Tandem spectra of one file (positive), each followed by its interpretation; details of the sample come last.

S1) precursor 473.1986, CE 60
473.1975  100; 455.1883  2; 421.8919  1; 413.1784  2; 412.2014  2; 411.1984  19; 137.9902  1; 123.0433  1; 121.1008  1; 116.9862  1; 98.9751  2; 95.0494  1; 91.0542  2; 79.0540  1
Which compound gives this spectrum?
Ion formula probably C20H34NaO11+. (p = 0.61). RT = 6.1 min.
Peaks:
  79.0540 = C6H7+
  91.0542 = C7H7+
  95.0494 = C6H7O+
  121.1008 = C9H13+
  123.0433 = C7H7O2+
  411.1984 = C19H32NaO8+ (CH2O3 lost)
  413.1784 = C18H30NaO9+ (C2H4O2 lost)
  455.1883 = C20H32NaO10+ (H2O lost)
  473.1975 = C20H34NaO11+ precursor

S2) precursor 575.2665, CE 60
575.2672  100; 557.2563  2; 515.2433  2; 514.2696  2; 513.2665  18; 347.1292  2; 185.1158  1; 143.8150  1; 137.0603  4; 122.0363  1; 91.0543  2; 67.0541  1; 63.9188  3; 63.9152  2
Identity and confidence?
Precursor loses H2O to 557.2563. Small ions: 91.0543 C7H7+, 67.0541 C5H7+. RT = 6.2 min

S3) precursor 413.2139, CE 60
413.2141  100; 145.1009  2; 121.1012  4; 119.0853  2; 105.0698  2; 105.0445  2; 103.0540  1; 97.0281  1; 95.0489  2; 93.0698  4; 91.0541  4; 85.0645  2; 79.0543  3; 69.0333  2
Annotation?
Candidate ion formulas, none certain: C17H29N6O6+ 0.68. If right, neutral C17H28N6O6, [M+H]+. If C17H29N6O6+: fragments: 145.1009 C11H13+, 121.1012 C9H13+, 119.0853 C9H11+, 105.0698 C8H9+, 105.0445 C6H5N2+, 103.0540 C8H7+, 97.0281 C5H5O2+, 95.0489 C6H7O+, 93.0698 C7H9+, 91.0541 C7H7+, 85.0645 C5H9O+, 79.0543 C6H7+, 69.0333 C4H5O+. RT = 6.4 min

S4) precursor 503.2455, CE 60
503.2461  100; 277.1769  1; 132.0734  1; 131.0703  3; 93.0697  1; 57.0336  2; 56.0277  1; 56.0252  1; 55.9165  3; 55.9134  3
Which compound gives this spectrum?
Small ions: 131.0703 C6H11O3+, 93.0697 C7H9+, 57.0336 C3H5O+. RT = 6.5 min

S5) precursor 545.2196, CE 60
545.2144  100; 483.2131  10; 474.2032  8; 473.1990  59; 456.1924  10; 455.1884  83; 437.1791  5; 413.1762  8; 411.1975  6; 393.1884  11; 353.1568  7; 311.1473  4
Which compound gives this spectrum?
Candidate ion formulas, none certain: C28H32F3N4O2S+ 0.64. If right, neutral C28H31F3N4O2S, [M+H]+. RT = 6.5 min

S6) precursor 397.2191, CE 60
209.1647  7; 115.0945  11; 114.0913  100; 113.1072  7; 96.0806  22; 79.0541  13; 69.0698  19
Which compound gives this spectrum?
Ion formula C19H34NaO7+; adduct and structure open. Another ion of the same compound would help confirm this. Some main peaks are unassigned, so the spectrum may be mixed. The spectrum may be mixed. RT = 6.6 min

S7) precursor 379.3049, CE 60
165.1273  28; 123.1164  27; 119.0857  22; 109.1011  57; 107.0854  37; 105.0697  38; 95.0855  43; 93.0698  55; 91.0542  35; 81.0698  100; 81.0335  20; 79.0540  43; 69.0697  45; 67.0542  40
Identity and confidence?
Ion formula probably C20H43O6+. The call may need more than this one scan. (p = 0.78). RT = 6.6 min.
Structure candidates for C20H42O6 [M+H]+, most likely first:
  2-[2-[2-[2-(2-decoxyethoxy)ethoxy]ethoxy]ethoxy]ethanol, CCCCCCCCCCOCCOCCOCCOCCOCCO 0.27
  not listed 0.73
Peaks:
  67.0542 = C5H7+
  69.0697 = C5H9+
  79.0540 = C6H7+
  81.0335 = C5H5O+
  81.0698 = C6H9+
  91.0542 = C7H7+
  93.0698 = C7H9+
  95.0855 = C7H11+
  105.0697 = C8H9+
  107.0854 = C8H11+
  109.1011 = C8H13+
  119.0857 = C9H11+
  123.1164 = C9H15+
  165.1273 = C11H17O+

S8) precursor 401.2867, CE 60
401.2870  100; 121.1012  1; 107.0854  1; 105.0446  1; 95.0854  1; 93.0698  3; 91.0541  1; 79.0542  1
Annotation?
Small ions: 121.1012 C9H13+, 107.0854 C8H11+, 105.0446 C6H5N2+, 95.0854 C7H11+, 93.0698 C7H9+, 91.0541 C7H7+, 79.0542 C6H7+. Possible markers: 91.0541 (benzyl or tropylium). RT = 6.7 min

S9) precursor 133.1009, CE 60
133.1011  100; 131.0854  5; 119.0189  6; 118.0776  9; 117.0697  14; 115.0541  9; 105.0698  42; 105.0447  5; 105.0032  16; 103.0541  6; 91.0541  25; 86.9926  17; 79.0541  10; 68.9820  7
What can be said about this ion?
Ion formula C10H13+; adduct and structure open. Class: Benzene and substituted derivatives. This scan alone may not settle the call. (p = 0.98) The spectrum may be mixed. RT = 6.7 min.
Peaks:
  79.0541 = C6H7+ (C4H6 lost)
  91.0541 = C7H7+ (C3H6 lost)
  103.0541 = C8H7+ (C2H6 lost)
  105.0698 = C8H9+ (C2H4 lost)
  117.0697 = C9H9+ (CH4 lost)
  118.0776 = C9H10+•
  133.1011 = C10H13+ precursor

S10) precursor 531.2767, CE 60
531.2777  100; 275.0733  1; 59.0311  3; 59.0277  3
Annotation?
Ion formula C24H44NaO11+; adduct and structure open. Another ion of the same compound would help confirm this. RT = 6.7 min

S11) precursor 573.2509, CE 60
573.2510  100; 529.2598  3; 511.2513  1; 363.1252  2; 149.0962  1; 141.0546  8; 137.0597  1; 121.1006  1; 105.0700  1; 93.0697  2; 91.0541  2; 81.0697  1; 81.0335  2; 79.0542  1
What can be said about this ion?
Small ions: 149.0962 C10H13O+, 141.0546 C7H9O3+, 137.0597 C8H9O2+, 105.0700 C8H9+, 93.0697 C7H9+, 91.0541 C7H7+, 81.0697 C6H9+, 81.0335 C5H5O+, 79.0542 C6H7+. Possible markers: 91.0541 (benzyl or tropylium). RT = 6.8 min

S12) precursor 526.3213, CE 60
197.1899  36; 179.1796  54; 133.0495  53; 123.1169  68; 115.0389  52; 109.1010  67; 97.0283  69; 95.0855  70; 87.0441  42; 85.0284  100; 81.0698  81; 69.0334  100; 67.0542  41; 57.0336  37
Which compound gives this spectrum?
[M+NH4]+ of C24H44O11; a weak lead is CC(O)CCC1C(C)CC(OC2OC(COC3OCC(O)(CO)C3O)C(O)C(O)C2O)CC1(C)C or something close to it. (p = 0.50). RT = 6.8 min.
Peaks:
  57.0336 = C3H5O+
  67.0542 = C5H7+
  69.0334 = C4H5O+
  81.0698 = C6H9+
  85.0284 = C4H5O2+
  87.0441 = C4H7O2+
  95.0855 = C7H11+
  97.0283 = C5H5O2+
  109.1010 = C8H13+
  115.0389 = C5H7O3+
  123.1169 = C9H15+
  133.0495 = C5H9O4+
  179.1796 = C13H23+
  197.1899 = C13H25O+

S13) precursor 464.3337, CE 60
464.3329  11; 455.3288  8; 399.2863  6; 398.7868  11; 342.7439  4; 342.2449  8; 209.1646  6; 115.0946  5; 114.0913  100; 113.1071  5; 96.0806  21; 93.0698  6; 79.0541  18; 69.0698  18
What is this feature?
Likely multiply charged ion. Another ion of the same compound would help confirm this. (p = 0.90). RT = 6.8 min

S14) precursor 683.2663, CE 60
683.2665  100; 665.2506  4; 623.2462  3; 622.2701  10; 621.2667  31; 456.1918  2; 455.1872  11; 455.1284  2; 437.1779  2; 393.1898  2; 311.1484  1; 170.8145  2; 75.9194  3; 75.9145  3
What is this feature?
C34H44NaO13+; most likely C34H44O13 as [M+Na]+. No structure assigned. (p = 0.83). RT = 7.0 min.
Peaks:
  311.1484 = C16H23O6+
  393.1898 = C21H29O7+
  437.1779 = C20H30NaO9+
  455.1872 = C20H32NaO10+
  621.2667 = C33H42NaO10+ (CH2O3 lost)
  623.2462 = C32H40NaO11+ (C2H4O2 lost)
  683.2665 = C34H44NaO13+ precursor

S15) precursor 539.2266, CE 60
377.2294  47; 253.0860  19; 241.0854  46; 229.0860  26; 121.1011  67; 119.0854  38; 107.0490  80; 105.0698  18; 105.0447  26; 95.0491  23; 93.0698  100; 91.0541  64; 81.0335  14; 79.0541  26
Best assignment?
Small ions: 121.1011 C9H13+, 119.0854 C9H11+, 107.0490 C7H7O+, 105.0698 C8H9+, 105.0447 C6H5N2+, 95.0491 C6H7O+, 93.0698 C7H9+, 91.0541 C7H7+, 81.0335 C5H5O+, 79.0541 C6H7+. Possible markers: 91.0541 (benzyl or tropylium). The spectrum may be mixed. RT = 7.2 min

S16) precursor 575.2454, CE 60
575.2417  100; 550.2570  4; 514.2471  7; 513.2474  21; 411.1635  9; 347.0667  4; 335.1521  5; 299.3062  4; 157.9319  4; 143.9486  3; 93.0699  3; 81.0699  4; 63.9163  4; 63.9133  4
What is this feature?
Small ions: 93.0699 C7H9+, 81.0699 C6H9+. RT = 7.3 min

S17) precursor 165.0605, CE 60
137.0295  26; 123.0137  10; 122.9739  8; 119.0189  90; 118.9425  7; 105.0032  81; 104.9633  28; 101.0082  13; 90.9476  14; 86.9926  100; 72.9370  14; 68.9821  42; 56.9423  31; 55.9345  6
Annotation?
Likely magnesium adduct ion: MgC4H13O5+. (p = 0.82) The spectrum may be mixed. RT = 7.4 min

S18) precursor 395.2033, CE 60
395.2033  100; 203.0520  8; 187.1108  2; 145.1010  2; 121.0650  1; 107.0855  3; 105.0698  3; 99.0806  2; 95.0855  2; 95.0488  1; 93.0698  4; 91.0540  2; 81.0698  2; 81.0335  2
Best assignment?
Small ions: 145.1010 C11H13+, 121.0650 C8H9O+, 107.0855 C8H11+, 105.0698 C8H9+, 99.0806 C6H11O+, 95.0855 C7H11+, 95.0488 C6H7O+, 93.0698 C7H9+, 91.0540 C7H7+, 81.0698 C6H9+, 81.0335 C5H5O+. Possible markers: 91.0540 (benzyl or tropylium). Candidate ion formulas, none certain: C19H32NaO7+ 0.47. RT = 7.4 min

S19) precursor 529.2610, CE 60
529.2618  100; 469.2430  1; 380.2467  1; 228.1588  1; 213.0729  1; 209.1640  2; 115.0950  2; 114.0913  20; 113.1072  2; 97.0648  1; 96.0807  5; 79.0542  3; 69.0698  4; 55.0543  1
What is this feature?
Small ions: 114.0913 C6H12NO+, 113.1072 C6H13N2+, 97.0648 C6H9O+, 96.0807 C6H10N+, 79.0542 C6H7+, 69.0698 C5H9+. Candidate ion formulas, none certain: C22H37N6O9+ 0.21. RT = 7.7 min

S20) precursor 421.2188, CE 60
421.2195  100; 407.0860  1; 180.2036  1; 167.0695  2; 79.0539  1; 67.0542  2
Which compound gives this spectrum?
Ion formula probably C21H34NaO7+. Another ion of the same compound would help confirm this. (p = 0.71). RT = 7.7 min.
Peaks:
  67.0542 = C5H7+
  79.0539 = C6H7+
  167.0695 = C9H11O3+
  421.2195 = C21H34NaO7+ precursor

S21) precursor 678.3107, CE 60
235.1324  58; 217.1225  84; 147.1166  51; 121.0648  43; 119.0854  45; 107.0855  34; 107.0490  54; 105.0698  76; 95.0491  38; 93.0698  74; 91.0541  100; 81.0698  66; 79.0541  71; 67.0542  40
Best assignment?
C34H48NO13+; most likely C34H44O13 as [M+NH4]+. No structure assigned. Another ion of the same compound would help confirm this. (p = 0.77). RT = 7.7 min.
Peaks:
  67.0542 = C5H7+
  79.0541 = C6H7+
  81.0698 = C6H9+
  91.0541 = C7H7+
  93.0698 = C7H9+
  95.0491 = C6H7O+
  105.0698 = C8H9+
  107.0490 = C7H7O+
  107.0855 = C8H11+
  119.0854 = C9H11+
  121.0648 = C8H9O+
  147.1166 = C11H15+
  217.1225 = C14H17O2+
  235.1324 = C14H19O3+

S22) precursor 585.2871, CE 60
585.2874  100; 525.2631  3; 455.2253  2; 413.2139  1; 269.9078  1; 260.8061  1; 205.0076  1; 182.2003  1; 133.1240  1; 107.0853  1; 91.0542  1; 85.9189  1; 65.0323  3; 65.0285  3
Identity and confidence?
Small ions: 107.0853 C8H11+, 91.0542 C7H7+. Possible markers: 91.0542 (benzyl or tropylium). RT = 7.7 min

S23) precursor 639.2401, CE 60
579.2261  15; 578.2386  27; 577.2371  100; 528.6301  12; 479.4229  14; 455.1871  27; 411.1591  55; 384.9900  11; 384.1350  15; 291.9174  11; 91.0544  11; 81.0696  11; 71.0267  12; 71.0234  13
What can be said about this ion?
Small ions: 91.0544 C7H7+, 81.0696 C6H9+. RT = 7.8 min

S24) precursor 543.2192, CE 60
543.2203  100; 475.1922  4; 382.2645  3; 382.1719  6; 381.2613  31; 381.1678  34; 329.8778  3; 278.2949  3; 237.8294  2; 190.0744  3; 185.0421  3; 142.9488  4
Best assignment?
Ion formula C24H40KO11+; adduct and structure open. Another ion of the same compound would help confirm this. RT = 7.8 min

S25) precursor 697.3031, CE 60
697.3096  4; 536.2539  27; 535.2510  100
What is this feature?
Ion formula probably C32H50NaO15+. (p = 0.50). RT = 8.1 min.
Peaks:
  535.2510 = C26H40NaO10+
  697.3096 = C32H50NaO15+ precursor

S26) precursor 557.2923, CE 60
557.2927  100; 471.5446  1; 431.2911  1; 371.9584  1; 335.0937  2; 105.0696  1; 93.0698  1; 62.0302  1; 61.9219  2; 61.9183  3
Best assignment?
Small ions: 105.0696 C8H9+, 93.0698 C7H9+. RT = 8.2 min

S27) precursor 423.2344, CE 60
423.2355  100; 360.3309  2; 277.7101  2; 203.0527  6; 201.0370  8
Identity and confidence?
Ion formula probably C21H36NaO7+. (p = 0.65). RT = 8.3 min.
Structure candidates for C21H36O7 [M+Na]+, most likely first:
  C=CC(C)(CCC=C(C)C(O)CC=C(C)C)OC1OC(CO)C(O)C(O)C1O 0.16
  C=CC(C)(CCC=C(C)CC(=O)CC(C)C)OC1OC(CO)C(O)C(O)C1O 0.04
  not listed 0.80
Peaks:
  201.0370 = C6H10NaO6+
  203.0527 = C6H12NaO6+
  423.2355 = C21H36NaO7+ precursor

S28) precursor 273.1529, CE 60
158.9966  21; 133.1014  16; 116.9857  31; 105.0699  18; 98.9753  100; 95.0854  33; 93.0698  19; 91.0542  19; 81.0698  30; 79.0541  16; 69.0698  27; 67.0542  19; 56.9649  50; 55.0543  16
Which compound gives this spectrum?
Small ions: 95.0854 C7H11+, 93.0698 C7H9+, 81.0698 C6H9+, 79.0541 C6H7+, 69.0698 C5H9+, 67.0542 C5H7+, 55.0543 C4H7+. RT = 8.4 min

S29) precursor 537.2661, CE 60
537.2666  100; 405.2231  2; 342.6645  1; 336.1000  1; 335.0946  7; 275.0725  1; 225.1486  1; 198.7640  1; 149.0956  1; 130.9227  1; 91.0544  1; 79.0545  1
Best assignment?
Ion formula probably C26H42NaO10+. Another ion of the same compound would help confirm this. (p = 0.68). RT = 8.5 min.
Peaks:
  79.0545 = C6H7+
  91.0544 = C7H7+
  149.0956 = C10H13O+
  225.1486 = C13H21O3+
  335.0946 = C11H20NaO10+
  537.2666 = C26H42NaO10+ precursor

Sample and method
Species: Quercus ilex
Instrument: Thermo Q Exactive Orbitrap
Study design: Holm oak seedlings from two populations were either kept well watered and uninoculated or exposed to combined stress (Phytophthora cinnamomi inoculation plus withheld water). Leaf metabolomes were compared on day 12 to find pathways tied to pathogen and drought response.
Treatment: control (watered, not inoculated)
Material: leaf
Method: positive mode
Time: day 12
Sample: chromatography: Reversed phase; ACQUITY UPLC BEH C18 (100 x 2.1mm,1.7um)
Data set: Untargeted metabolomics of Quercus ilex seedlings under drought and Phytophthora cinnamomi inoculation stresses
